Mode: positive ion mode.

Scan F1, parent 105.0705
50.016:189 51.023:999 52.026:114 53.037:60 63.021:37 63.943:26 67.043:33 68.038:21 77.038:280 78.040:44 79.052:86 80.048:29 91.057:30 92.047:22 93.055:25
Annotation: Best ion formula, uncertain: C8H9+. Possibly formed in the source. RT 82 s.

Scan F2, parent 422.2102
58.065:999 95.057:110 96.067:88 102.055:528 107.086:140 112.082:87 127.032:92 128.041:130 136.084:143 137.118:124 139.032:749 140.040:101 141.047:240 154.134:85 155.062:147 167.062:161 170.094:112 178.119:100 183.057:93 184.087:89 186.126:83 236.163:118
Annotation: Small ions: 107.086 C8H11+, 102.055 C4H8NO2+, 58.065 C3H8N+. RT 83 s.

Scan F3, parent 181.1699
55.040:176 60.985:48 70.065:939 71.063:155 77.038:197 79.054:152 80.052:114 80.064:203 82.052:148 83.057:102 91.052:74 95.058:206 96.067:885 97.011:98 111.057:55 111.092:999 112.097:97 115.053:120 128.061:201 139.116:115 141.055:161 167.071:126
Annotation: C11H21N2+; most likely C11H20N2 as [M+H]+. No structure assigned. RT 84 s.

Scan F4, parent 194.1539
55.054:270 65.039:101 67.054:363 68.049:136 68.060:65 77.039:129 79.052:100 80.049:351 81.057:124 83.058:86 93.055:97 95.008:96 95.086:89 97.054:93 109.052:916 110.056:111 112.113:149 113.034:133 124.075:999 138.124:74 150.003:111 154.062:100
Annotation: C12H20NO+; most likely C12H19NO as [M+H]+. No structure assigned. RT 84 s.
Possible structures for C12H19NO [M+H]+ (probability): 4-methoxy-N-pentan-2-ylaniline, CCCC(C)Nc1ccc(OC)cc1 7% | 4-methoxy-N-pentylaniline, CCCCCNc1ccc(OC)cc1 5% | other 88%

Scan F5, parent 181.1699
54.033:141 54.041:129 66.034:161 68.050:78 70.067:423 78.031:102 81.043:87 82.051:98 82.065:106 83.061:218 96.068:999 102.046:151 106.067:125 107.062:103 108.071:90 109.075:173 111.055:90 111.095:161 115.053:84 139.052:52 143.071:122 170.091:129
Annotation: Best ion formula, uncertain: C11H21N2+. RT 84 s.

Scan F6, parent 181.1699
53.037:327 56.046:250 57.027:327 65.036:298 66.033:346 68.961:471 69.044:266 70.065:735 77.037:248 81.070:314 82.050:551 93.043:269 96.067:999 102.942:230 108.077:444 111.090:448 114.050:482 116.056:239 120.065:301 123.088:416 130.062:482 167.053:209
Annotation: Best ion formula, uncertain: C11H21N2+. This scan alone may not settle the call. Much of the strong signal is not assigned to this ion. RT 85 s.

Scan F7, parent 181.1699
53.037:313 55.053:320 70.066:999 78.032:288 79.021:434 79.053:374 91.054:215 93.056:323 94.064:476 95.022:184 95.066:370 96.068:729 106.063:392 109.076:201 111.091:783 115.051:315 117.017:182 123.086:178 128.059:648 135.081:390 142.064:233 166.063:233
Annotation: C11H21N2+; most likely C11H20N2 as [M+H]+. No structure assigned. RT 86 s.

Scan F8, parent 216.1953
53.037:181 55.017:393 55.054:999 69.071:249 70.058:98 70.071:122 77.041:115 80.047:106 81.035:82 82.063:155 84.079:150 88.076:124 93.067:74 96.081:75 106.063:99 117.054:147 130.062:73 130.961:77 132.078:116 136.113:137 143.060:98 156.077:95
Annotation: C12H26NO2+; most likely C12H25NO2 as [M+H]+. No structure assigned. RT 86 s.

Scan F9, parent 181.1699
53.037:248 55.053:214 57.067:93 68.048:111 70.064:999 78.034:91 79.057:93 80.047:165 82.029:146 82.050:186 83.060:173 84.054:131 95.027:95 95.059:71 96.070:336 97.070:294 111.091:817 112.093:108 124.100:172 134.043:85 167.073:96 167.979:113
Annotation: C11H21N2+; most likely C11H20N2 as [M+H]+. No structure assigned. RT 87 s.

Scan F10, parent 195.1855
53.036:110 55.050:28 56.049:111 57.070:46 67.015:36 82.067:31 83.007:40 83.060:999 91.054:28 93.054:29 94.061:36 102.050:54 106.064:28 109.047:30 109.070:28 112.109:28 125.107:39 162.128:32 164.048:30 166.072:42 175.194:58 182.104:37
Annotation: Best ion formula, uncertain: C12H23N2+. Likely class: Azoles. RT 87 s.

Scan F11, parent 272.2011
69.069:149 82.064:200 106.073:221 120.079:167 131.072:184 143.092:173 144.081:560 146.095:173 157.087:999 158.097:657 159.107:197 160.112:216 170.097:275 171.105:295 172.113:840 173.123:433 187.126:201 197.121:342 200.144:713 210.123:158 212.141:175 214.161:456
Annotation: Best ion formula, uncertain: C18H26NO+. This scan alone may not settle the call. RT 87 s.

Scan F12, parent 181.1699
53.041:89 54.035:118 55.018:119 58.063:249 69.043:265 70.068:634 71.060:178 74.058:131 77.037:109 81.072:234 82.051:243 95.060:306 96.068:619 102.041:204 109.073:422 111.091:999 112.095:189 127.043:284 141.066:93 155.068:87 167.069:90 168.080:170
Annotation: C11H21N2+; most likely C11H20N2 as [M+H]+. No structure assigned. Much of the strong signal is not assigned to this ion. RT 87 s.

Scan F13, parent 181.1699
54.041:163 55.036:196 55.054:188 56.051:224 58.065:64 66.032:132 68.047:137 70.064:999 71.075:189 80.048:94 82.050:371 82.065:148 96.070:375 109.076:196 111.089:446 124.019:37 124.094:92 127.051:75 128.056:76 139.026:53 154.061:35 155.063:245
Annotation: Best ion formula, uncertain: C11H21N2+. Much of the strong signal is not assigned to this ion. RT 88 s.

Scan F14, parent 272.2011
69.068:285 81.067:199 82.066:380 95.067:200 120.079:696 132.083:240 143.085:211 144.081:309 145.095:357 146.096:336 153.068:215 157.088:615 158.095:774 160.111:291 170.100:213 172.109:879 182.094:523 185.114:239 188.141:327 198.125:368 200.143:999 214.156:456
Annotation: The ion is C18H26NO+. This scan alone may not settle the call. Much of the strong signal is not assigned to this ion. RT 88 s.

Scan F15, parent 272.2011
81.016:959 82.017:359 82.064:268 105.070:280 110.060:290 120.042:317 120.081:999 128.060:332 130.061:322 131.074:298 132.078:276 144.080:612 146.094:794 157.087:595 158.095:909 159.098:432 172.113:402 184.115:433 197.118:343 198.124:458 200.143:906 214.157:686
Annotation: Best ion formula, uncertain: C18H26NO+. Much of the strong signal is not assigned to this ion. RT 88 s.

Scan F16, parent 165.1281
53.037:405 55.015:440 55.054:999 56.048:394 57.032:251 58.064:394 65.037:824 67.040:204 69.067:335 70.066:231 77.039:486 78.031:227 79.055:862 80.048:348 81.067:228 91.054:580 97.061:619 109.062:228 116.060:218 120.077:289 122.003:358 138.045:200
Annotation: Small ions: 91.054 C7H7+, 79.055 C6H7+, 77.039 C6H5+, 55.054 C4H7+. Commonly read as 91.054 (benzyl or tropylium), though other structures fit. RT 90 s.

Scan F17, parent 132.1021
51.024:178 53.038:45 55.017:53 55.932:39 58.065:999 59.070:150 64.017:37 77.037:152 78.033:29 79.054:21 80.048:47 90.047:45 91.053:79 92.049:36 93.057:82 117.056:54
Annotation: C6H14NO2+; most likely C6H13NO2 as [M+H]+. No structure assigned. RT 92 s.
Possible structures (probability): Alanine betaine, CC(C(=O)[O-])[N+](C)(C)C as [M+H]+ 32% | (2-methoxy-2-oxoethyl)-trimethylazanium, COC(=O)C[N+](C)(C)C as [M]+ 7% | Beta-alanine betaine, C[N+](C)(C)CCC(=O)[O-] as [M+H]+ 4% | (3-hydroxy-2-oxopropyl)-trimethylazanium, C[N+](C)(C)CC(=O)CO as [M]+ 4% | other 53%

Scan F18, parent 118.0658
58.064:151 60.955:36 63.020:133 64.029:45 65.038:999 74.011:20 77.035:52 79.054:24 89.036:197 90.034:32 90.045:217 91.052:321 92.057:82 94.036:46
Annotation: The ion is C8H8N+. This scan alone may not settle the call. RT 93 s.

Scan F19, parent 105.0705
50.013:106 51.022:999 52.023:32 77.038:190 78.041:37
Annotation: The ion is C8H9+. This scan alone may not settle the call. RT 93 s.

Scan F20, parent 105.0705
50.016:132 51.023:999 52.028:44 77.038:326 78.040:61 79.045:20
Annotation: The ion is C8H9+. This scan alone may not settle the call. RT 95 s.

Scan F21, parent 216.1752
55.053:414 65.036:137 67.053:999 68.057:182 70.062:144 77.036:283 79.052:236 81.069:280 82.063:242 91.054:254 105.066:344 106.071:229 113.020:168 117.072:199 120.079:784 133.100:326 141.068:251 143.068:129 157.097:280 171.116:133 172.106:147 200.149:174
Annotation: Best ion formula, uncertain: C15H22N+. Much of the strong signal is not assigned to this ion. RT 95 s.

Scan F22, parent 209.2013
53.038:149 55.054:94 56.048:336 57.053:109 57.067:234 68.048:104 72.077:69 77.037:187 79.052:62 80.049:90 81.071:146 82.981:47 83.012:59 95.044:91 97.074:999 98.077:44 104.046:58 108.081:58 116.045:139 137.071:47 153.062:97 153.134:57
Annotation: C13H25N2+; most likely C13H24N2 as [M+H]+. No structure assigned. Much of the strong signal is not assigned to this ion. RT 96 s.

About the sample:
Species named by the depositors: Marine sponges, algae and tunicates
Study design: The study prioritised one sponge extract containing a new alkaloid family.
Extract: n-BuOH partition of EtOH extract
Method: UPLC-QTOF MS/MS, Agilent 6545
Material: marine sponge n-BuOH extract
Study: Marine Specimens Lab
